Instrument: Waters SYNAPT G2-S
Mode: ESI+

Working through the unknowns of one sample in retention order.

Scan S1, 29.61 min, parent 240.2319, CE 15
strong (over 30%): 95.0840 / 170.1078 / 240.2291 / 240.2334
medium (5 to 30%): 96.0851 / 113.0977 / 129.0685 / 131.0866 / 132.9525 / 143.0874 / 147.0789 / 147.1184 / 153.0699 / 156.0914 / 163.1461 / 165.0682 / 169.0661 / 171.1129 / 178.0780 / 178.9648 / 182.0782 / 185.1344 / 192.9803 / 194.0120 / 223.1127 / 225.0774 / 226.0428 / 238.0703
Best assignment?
Tentative composition C15H30NO+. A better scan would help confirm this. Much of the strong signal is not assigned to this ion.

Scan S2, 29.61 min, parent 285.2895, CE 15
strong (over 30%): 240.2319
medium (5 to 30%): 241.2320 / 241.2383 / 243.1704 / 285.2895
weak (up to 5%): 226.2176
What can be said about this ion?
C17H37N2O+; most likely C17H36N2O as [M+H]+. No structure assigned.

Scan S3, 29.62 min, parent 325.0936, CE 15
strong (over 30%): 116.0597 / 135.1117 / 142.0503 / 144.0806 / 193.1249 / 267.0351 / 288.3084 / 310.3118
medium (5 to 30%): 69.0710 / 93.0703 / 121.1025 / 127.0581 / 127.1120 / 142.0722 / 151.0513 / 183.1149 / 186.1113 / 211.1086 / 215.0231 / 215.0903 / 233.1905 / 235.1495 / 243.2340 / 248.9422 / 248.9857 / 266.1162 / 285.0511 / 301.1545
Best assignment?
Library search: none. No formula scored well. Fragments with one fitting formula: 121.1025 C9H13+, 93.0703 C7H9+, 69.0710 C5H9+.

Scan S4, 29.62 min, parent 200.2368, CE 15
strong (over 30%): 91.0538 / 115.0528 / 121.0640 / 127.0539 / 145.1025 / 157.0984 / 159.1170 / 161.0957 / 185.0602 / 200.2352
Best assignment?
Tentative composition C13H30N+. Much of the strong signal is not assigned to this ion.

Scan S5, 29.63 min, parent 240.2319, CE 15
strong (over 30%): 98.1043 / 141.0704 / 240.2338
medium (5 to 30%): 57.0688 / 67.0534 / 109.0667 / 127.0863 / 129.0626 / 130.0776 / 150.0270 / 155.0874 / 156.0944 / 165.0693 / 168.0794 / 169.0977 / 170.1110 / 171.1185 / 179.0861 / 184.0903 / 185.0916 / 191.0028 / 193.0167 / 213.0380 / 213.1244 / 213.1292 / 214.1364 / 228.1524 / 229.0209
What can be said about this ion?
Tentative composition C15H30NO+. A better scan would help confirm this. Much of the strong signal is not assigned to this ion.

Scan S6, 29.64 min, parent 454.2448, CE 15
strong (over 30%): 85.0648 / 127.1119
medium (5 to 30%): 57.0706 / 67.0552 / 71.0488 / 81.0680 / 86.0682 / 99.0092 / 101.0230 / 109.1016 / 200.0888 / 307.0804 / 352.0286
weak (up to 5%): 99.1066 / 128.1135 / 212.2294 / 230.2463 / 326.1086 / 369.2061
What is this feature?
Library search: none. Ranked ion formulas (unconfirmed): C23H36NO8+, score 0.41; C20H40NO8S+, score 0.18. Fragments with one fitting formula: 109.1016 C8H13+, 99.0092 C4H3O3+, 67.0552 C5H7+, 57.0706 C4H9+.

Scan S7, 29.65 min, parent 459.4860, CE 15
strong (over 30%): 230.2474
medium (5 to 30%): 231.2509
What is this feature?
Tentative composition C28H63N2O2+.

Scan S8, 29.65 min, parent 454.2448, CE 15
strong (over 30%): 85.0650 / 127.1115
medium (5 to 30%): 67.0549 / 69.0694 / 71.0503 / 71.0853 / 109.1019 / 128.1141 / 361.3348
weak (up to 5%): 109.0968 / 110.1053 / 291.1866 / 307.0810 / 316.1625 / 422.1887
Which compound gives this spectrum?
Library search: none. Ranked ion formulas (unconfirmed): C23H36NO8+, score 0.40. Fragments with one fitting formula: 109.1019 C8H13+, 71.0853 C5H11+, 69.0694 C5H9+, 67.0549 C5H7+.

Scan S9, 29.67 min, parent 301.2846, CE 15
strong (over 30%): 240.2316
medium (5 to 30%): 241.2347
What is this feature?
Likely lauramidopropyl dimethylamine oxide, CCCCCCCCCCCC(=O)NCCC[N+](C)(C)[O-] or a close isomer (C17H36N2O2, [M+H]+). Class: Fatty Acyls.
Chance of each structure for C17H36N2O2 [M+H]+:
0.76 lauramidopropyl dimethylamine oxide, CCCCCCCCCCCC(=O)NCCC[N+](C)(C)[O-]
0.24 other

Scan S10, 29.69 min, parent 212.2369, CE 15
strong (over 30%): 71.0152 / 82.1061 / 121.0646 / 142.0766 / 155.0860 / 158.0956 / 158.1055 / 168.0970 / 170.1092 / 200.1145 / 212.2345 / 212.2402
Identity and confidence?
Composition C14H30N+; not identified further. May be an in-source fragment. Much of the strong signal is not assigned to this ion.

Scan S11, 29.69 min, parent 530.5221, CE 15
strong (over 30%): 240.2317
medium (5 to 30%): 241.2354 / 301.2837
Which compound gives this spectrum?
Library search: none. Ranked ion formulas (unconfirmed): C36H68NO+, score 0.15.

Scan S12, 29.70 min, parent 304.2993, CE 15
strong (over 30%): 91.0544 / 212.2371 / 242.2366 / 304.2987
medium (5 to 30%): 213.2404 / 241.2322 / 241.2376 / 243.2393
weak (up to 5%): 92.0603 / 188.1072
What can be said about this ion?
Likely Benzododecinium, CCCCCCCCCCCC[N+](C)(C)Cc1ccccc1 or a close isomer (C21H38N, [M]+). Class: Benzene and substituted derivatives. A better scan would help confirm this.
Chance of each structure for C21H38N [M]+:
0.90 Benzododecinium, CCCCCCCCCCCC[N+](C)(C)Cc1ccccc1
0.10 other

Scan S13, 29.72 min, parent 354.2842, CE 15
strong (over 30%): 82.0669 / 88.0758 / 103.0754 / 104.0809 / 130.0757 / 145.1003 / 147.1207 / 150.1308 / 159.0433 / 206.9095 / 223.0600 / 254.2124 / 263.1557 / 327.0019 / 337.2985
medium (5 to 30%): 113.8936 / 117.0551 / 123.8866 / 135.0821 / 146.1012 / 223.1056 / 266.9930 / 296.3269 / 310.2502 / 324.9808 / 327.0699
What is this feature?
Composition C17H40NO6+; not identified further. A better scan would help confirm this. Much of the strong signal is not assigned to this ion.

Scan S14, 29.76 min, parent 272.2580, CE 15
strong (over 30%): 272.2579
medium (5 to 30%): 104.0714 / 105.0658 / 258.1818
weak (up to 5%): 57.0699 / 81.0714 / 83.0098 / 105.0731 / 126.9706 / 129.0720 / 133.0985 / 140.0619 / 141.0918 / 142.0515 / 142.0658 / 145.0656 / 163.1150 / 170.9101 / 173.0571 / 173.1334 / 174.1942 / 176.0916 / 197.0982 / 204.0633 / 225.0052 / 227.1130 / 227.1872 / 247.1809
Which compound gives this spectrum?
Tentative composition C16H34NO2+. This spectrum alone may not be enough to confirm it.

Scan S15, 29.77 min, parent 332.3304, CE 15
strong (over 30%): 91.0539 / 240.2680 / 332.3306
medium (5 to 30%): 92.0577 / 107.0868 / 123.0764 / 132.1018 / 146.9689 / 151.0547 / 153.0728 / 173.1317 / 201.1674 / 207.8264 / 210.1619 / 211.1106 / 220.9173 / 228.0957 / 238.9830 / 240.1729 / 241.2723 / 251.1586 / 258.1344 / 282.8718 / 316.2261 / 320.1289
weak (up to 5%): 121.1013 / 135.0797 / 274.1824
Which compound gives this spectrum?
Tentatively Benzyl-dimethyl-tetradecylammonium, CCCCCCCCCCCCCC[N+](C)(C)Cc1ccccc1 or a related isomer (C23H42N, [M]+). Class: Benzene and substituted derivatives.
Chance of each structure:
0.57 Benzyl-dimethyl-tetradecylammonium, CCCCCCCCCCCCCC[N+](C)(C)Cc1ccccc1 as [M]+
0.09 N-benzylhexadecan-1-amine, CCCCCCCCCCCCCCCCNCc1ccccc1 as [M+H]+
0.05 Piptamine(antibiotic), CCCCCCCCCCCCCCCN(C)Cc1ccccc1 as [M+H]+
0.29 other

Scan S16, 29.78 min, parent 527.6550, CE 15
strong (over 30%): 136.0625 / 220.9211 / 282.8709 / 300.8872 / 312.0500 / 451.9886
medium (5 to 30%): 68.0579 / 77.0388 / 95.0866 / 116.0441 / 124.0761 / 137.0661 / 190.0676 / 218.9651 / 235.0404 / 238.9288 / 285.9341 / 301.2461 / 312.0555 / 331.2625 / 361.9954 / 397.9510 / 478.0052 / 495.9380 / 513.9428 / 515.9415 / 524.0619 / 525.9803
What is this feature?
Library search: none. No formula scored well. Fragments with one fitting formula: 95.0866 C7H11+. The spectrum may be mixed.

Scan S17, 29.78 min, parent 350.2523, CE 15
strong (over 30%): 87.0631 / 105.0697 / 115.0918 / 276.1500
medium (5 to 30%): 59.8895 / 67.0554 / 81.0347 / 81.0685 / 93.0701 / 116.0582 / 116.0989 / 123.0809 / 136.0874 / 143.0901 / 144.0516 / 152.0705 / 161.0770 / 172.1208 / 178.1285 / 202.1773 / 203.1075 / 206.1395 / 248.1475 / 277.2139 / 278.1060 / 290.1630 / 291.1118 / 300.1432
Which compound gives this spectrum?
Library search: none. No formula scored well. Fragments with one fitting formula: 93.0701 C7H9+, 81.0347 C5H5O+, 67.0554 C5H7+.

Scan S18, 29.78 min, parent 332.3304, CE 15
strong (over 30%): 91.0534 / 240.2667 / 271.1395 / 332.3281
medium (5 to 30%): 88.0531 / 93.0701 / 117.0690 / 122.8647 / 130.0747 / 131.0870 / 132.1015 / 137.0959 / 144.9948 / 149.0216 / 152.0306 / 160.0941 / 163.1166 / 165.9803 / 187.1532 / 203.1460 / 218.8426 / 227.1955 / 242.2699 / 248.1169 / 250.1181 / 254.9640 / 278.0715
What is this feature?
Tentatively Benzyl-dimethyl-tetradecylammonium, CCCCCCCCCCCCCC[N+](C)(C)Cc1ccccc1 or a related isomer (C23H42N, [M]+).

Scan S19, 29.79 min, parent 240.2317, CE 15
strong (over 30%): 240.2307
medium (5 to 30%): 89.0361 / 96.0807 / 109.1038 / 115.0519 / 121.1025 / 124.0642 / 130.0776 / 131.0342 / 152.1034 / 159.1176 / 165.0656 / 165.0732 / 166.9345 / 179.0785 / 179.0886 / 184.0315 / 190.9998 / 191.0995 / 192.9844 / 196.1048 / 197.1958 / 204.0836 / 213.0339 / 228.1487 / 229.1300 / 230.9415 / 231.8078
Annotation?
Composition C15H30NO+; not identified further. May be an in-source fragment. Much of the strong signal is not assigned to this ion.
